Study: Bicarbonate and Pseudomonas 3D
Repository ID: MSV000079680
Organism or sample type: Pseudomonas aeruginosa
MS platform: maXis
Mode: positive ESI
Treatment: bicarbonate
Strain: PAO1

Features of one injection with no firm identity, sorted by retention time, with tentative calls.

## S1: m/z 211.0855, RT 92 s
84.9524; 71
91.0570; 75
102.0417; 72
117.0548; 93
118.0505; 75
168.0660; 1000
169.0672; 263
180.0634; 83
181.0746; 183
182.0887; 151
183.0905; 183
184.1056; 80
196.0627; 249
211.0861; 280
Best ion formula, uncertain: C13H11N2O+. Some main peaks are unassigned, so the spectrum may be mixed.

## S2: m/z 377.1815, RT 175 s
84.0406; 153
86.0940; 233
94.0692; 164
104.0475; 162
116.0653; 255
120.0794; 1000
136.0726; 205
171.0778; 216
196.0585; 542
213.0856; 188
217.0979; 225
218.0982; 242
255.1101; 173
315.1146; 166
Best ion formula, uncertain: C18H25N4O5+. The call may need more than this one scan.

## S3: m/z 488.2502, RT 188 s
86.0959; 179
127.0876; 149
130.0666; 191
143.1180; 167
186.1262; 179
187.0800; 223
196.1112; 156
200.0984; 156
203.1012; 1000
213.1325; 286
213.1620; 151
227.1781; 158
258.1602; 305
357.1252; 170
Low-mass fragments fit 127.0876 C6H11N2O+, 86.0959 C5H12N+. No formula scored well. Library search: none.

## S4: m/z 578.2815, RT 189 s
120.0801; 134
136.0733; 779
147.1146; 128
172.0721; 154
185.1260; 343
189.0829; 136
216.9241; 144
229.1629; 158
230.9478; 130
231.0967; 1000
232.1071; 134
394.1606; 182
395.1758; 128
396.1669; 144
Best ion formula, uncertain: C27H40N5O9+. Estimated probability 0.59.
Annotated peaks: 120.0801 C8H10N+; 172.0721 C6H10N3O3+; 231.0967 C9H15N2O5+; 232.1071 C12H14N3O2+; 394.1606 C18H24N3O7+; 395.1758 C14H27N4O9+

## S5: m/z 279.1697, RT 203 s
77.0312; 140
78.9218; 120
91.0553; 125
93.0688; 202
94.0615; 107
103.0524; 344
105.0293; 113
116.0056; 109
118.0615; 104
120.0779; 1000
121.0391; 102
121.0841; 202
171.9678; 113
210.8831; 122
C15H23N2O3+; most likely C15H22N2O3 as [M+H]+. No structure assigned. Estimated probability 0.81.
Annotated peaks: 91.0553 C7H7+; 93.0688 C7H9+; 105.0293 C2H5N2O3+; 121.0391 C6H5N2O+

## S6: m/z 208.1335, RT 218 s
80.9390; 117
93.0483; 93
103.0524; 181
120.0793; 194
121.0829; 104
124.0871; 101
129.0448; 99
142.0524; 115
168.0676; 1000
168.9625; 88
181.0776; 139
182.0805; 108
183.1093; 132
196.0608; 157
Best ion formula, uncertain: C12H18NO2+. Some main peaks are unassigned, so the spectrum may be mixed.

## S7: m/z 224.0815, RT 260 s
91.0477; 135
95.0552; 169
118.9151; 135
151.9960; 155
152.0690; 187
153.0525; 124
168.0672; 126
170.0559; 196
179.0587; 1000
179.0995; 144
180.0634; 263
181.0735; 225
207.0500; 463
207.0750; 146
C13H10N3O+; most likely C13H9N3O as [M+H]+. No structure assigned. Some main peaks are unassigned, so the spectrum may be mixed.

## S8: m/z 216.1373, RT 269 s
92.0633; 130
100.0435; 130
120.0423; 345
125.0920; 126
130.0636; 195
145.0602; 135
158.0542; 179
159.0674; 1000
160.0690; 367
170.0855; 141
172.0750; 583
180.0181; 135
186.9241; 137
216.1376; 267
C14H18NO+; most likely C14H17NO as [M+H]+. No structure assigned. Some main peaks are unassigned, so the spectrum may be mixed.

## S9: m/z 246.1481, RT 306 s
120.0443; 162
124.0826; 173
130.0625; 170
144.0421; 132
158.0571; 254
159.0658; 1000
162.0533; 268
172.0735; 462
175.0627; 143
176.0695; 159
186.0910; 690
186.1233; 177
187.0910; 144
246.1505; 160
Composition C15H20NO2+; not identified further. A better scan would help confirm this. Some main peaks are unassigned, so the spectrum may be mixed.

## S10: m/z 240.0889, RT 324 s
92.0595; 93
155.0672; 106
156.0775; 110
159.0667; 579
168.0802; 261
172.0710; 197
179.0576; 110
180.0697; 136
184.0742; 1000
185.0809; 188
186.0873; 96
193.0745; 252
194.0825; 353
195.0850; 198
Losses from the precursor: CH2O2 to 194.0825. No formula scored well. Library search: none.

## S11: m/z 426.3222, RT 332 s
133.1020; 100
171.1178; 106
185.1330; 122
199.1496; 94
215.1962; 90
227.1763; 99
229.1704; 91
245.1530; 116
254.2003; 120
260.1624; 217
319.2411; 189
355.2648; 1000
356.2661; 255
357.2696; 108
[M+NH4]+ of C24H40O5; probably cholic acid, CC(CCC(=O)O)C1CCC2C3C(O)CC4CC(O)CCC4(C)C3CC(O)C12C or a near isomer. Estimated probability 0.74.
Annotated peaks: 133.1020 C10H13+; 171.1178 C13H15+; 185.1330 C14H17+; 355.2648 C24H35O2+ (H9NO3 lost)

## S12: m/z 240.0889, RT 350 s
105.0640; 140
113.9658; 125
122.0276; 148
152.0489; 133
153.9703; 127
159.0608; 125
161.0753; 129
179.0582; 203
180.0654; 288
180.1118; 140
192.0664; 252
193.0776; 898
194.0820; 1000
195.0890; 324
Losses from the precursor: CH2O2 to 194.0820. No formula scored well. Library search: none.

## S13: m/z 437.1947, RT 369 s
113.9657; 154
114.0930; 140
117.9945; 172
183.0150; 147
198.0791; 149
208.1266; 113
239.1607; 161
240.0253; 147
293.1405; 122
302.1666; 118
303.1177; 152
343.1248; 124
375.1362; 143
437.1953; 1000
Best ion formula, uncertain: C24H30NaO6+. A better scan would help confirm this.

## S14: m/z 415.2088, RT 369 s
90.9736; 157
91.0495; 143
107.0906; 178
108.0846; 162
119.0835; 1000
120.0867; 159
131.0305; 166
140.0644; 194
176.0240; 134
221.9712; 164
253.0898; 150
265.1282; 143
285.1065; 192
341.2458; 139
Best ion formula, uncertain: C22H32NaO6+. Some main peaks are unassigned, so the spectrum may be mixed.

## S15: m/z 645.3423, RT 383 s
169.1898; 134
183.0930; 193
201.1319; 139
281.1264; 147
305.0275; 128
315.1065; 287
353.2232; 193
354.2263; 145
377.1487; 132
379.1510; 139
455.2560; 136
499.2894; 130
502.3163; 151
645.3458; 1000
Best ion formula, uncertain: C30H54NaO13+. A better scan would help confirm this.
